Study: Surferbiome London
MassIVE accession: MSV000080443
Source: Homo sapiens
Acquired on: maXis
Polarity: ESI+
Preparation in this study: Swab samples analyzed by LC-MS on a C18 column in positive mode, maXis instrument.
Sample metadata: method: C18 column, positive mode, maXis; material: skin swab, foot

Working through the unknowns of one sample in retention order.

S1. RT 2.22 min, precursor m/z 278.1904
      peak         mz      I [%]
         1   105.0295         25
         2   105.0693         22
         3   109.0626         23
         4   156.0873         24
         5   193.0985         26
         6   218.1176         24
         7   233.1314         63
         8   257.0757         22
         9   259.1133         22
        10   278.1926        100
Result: Mass differences fit C2H7N to 233.1314. Low-mass fragments fit 105.0693 C8H9+. No formula scored well. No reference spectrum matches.

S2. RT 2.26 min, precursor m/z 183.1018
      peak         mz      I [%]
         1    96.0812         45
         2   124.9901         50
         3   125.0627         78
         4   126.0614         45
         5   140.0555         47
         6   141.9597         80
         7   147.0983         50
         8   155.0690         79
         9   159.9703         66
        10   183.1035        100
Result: Mass differences fit C2H4 to 155.0690. No formula scored well. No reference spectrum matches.

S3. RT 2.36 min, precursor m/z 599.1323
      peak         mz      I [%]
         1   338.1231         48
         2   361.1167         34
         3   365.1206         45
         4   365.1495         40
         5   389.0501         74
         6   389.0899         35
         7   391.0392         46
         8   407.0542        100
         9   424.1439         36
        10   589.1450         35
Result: Tentative formulas, best first: C19H27N4O18+ (score 0.14, explains 86%). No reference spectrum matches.

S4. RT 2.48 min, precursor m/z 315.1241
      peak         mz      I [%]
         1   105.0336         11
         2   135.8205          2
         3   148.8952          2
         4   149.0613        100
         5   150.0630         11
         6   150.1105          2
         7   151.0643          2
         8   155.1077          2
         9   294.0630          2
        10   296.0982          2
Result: Best ion formula, uncertain: C18H19O5+. This scan alone may not settle the call. Much of the strong signal is not assigned to this ion.

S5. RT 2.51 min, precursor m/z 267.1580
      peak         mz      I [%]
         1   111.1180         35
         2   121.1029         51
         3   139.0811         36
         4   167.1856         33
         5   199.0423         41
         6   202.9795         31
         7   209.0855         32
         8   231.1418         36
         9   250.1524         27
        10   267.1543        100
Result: No formula scored well. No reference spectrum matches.

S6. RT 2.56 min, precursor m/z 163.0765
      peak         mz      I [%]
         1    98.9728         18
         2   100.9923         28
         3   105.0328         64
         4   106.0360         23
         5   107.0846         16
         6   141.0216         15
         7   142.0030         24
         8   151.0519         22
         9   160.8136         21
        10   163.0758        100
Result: Ion formula C10H11O2+; adduct and structure open. This scan alone may not settle the call.

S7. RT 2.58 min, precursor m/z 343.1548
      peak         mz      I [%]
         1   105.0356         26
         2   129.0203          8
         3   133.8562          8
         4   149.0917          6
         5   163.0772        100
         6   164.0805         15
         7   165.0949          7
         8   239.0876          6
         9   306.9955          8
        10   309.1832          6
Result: Ion formula C20H23O5+; adduct and structure open. Much of the strong signal is not assigned to this ion.

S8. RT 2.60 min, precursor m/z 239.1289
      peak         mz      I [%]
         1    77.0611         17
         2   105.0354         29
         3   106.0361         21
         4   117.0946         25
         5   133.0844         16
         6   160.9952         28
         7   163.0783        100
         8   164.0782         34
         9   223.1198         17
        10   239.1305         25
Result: Ion formula C13H19O4+; adduct and structure open. This scan alone may not settle the call. Much of the strong signal is not assigned to this ion.

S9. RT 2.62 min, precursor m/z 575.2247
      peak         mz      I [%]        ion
         1   160.9901          7
         2   220.1444          7
         3   261.1089         46 C13H18NaO4+
         4   262.1145         11
         5   321.2098          8
         6   337.1051         68
         7   338.1072         11
         8   365.1366        100
         9   366.1354         17
        10   445.0683          8
Result: Ion C31H36NaO9+, likely [M+Na]+ of C31H36O9; structure open.

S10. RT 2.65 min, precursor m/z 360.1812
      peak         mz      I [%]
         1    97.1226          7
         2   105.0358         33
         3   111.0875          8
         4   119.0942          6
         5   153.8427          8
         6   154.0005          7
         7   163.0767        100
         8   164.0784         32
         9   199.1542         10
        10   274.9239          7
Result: Ion formula C20H26NO5+; adduct and structure open.

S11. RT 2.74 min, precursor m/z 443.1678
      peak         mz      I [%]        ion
         1   118.0919         12
         2   149.0618         26
         3   160.9904         16
         4   203.0077          9
         5   233.0803        100 C13H13O4+
         6   234.0817         13
         7   235.0818         12
         8   267.1647         10
         9   377.1557          9
        10   409.1626         13
Result: Best ion formula, uncertain: C22H28NaO8+.

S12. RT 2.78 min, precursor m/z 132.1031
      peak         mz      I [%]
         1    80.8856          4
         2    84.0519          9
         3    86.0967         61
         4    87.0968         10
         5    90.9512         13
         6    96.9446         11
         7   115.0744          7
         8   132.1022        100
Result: Mass differences fit CH2O2 to 86.0967. Low-mass fragments fit 86.0967 C5H12N+. Commonly read as 86.0967 (leucine or isoleucine immonium), though other structures fit. No formula scored well. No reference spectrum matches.

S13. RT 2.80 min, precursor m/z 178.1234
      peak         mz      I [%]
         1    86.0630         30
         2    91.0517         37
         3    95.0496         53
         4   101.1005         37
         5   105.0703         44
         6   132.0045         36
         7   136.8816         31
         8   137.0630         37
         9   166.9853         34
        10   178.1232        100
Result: Best ion formula, uncertain: C11H16NO+. Much of the strong signal is not assigned to this ion.

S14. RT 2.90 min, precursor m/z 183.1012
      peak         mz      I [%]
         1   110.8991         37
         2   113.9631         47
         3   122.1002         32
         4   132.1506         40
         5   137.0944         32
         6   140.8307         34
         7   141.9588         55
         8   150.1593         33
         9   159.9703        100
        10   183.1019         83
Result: Best ion formula, uncertain: C10H15O3+. This scan alone may not settle the call. Much of the strong signal is not assigned to this ion.

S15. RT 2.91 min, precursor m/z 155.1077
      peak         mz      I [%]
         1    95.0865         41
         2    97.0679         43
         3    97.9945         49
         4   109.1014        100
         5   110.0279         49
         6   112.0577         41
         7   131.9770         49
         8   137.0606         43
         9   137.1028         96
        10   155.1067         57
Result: Best ion formula, uncertain: C9H15O2+. This scan alone may not settle the call. Much of the strong signal is not assigned to this ion.

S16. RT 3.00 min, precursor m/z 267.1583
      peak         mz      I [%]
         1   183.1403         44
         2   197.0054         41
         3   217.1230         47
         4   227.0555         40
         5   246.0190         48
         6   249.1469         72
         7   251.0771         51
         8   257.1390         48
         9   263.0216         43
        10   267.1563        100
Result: Best ion formula, uncertain: C15H23O4+. This scan alone may not settle the call. Much of the strong signal is not assigned to this ion.

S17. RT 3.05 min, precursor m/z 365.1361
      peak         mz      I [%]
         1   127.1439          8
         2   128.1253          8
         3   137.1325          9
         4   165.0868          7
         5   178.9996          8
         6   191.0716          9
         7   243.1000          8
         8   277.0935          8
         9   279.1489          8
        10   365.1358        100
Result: Best ion formula, uncertain: C20H22NaO5+. Another ion of the same compound would help confirm this.

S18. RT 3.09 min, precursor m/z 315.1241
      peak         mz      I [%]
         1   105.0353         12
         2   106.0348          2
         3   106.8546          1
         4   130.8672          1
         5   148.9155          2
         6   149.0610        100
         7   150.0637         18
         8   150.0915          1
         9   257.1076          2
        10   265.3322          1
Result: Ion formula C18H19O5+; adduct and structure open. This scan alone may not settle the call.

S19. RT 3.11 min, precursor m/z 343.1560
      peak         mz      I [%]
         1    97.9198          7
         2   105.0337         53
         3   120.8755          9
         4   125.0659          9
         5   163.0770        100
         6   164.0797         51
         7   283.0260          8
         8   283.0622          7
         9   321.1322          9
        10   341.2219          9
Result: Best ion formula, uncertain: C20H23O5+. Much of the strong signal is not assigned to this ion.

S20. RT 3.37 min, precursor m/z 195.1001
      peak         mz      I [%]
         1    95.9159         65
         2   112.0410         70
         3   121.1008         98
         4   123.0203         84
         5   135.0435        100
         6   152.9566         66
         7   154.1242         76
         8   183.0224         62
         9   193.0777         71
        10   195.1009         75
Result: Best ion formula, uncertain: C9H16NaO3+. Another ion of the same compound would help confirm this. Much of the strong signal is not assigned to this ion.

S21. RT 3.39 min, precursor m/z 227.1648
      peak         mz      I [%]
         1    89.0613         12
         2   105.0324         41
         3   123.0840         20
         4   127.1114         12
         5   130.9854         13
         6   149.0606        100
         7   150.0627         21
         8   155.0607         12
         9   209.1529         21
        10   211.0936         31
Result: Best ion formula, uncertain: C13H23O3+. Much of the strong signal is not assigned to this ion.

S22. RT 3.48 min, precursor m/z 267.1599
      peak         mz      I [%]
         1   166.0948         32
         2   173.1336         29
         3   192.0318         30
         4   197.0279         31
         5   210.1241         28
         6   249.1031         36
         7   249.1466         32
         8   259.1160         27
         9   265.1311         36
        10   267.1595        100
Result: Best ion formula, uncertain: C15H23O4+. This scan alone may not settle the call. Much of the strong signal is not assigned to this ion.

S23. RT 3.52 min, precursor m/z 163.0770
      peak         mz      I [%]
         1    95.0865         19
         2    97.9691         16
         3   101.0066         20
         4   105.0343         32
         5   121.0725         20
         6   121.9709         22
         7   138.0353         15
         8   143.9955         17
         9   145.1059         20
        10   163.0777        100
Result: No formula scored well. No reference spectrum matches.

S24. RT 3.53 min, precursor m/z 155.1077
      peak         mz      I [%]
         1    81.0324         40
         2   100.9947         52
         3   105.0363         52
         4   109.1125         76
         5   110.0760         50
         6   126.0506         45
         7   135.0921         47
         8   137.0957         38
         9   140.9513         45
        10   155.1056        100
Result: Best ion formula, uncertain: C9H15O2+. This scan alone may not settle the call. Much of the strong signal is not assigned to this ion.

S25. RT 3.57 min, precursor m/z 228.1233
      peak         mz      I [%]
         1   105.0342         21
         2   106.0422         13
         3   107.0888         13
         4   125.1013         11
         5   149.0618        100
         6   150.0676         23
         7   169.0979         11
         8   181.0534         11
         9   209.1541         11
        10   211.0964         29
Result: Best ion formula, uncertain: C11H18NO4+. Much of the strong signal is not assigned to this ion.

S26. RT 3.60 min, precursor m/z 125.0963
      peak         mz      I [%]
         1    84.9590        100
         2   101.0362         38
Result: Best ion formula, uncertain: C8H13O+. Another ion of the same compound would help confirm this.

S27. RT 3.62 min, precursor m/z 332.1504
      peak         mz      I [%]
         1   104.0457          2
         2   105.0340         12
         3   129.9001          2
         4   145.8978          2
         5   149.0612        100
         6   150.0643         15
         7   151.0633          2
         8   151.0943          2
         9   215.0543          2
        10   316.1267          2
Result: Best ion formula, uncertain: C18H22NO5+. This scan alone may not settle the call. Much of the strong signal is not assigned to this ion.

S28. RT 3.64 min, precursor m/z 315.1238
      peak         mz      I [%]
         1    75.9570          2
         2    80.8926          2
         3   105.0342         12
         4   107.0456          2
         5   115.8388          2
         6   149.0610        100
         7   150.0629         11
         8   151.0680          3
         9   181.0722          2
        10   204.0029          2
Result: Ion formula C18H19O5+; adduct and structure open. This scan alone may not settle the call.

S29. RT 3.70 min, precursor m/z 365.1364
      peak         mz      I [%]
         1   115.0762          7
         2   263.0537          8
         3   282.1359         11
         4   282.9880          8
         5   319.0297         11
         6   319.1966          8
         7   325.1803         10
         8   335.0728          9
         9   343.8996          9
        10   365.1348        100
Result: Best ion formula, uncertain: C20H22NaO5+. This scan alone may not settle the call.

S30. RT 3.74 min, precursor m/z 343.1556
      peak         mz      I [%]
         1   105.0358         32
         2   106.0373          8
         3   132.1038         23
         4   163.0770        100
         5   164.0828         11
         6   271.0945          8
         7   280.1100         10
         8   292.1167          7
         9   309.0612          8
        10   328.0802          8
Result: Best ion formula, uncertain: C20H23O5+. Much of the strong signal is not assigned to this ion.

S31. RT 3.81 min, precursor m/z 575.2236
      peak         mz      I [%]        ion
         1   162.0969         10
         2   163.0956         10 C7H15O4+
         3   233.0784         17
         4   261.1125         38 C15H17O4+
         5   263.1167         13
         6   337.1035        100 C18H18NaO5+
         7   337.1519         10
         8   338.1104         24 C18H19NaO5+•
         9   365.1349         58
        10   366.1398         20
Result: Best ion formula, uncertain: C31H36NaO9+. This scan alone may not settle the call.

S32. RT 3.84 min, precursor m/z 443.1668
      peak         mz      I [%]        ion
         1   132.1025         16
         2   149.0619         11
         3   161.0105         10
         4   186.1306         10
         5   233.0807        100 C13H13O4+
         6   234.0817         40
         7   263.0831         12
         8   309.0225         10
         9   408.0675         10
        10   435.0858         10
Result: Best ion formula, uncertain: C22H28NaO8+. This scan alone may not settle the call.

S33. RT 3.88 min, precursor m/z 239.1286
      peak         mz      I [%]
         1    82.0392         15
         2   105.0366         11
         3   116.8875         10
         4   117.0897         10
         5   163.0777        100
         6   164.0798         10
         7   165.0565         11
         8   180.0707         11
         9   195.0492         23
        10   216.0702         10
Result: Best ion formula, uncertain: C13H19O4+. Much of the strong signal is not assigned to this ion.

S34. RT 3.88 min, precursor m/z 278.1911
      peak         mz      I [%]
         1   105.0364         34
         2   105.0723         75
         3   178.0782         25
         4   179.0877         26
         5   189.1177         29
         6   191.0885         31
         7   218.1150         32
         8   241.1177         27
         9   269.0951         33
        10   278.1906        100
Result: Best ion formula, uncertain: C20H24N+. Much of the strong signal is not assigned to this ion.
